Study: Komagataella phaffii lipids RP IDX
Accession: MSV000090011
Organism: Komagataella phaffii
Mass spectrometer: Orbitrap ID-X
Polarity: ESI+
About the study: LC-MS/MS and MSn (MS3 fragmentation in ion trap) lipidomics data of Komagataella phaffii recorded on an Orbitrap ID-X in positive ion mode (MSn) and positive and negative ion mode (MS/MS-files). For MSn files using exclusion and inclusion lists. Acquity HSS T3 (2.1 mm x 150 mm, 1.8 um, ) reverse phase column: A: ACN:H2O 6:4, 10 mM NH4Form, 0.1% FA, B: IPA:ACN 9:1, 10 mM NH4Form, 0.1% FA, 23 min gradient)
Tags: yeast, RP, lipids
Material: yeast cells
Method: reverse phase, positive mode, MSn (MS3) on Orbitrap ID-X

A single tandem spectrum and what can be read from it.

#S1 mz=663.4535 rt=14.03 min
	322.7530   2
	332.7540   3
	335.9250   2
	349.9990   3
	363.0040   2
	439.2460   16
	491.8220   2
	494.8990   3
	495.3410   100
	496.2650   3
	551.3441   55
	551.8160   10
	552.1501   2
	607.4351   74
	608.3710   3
Composition C42H64O4P+; not identified further. A better scan would help confirm this. Some main peaks are unassigned, so the spectrum may be mixed.
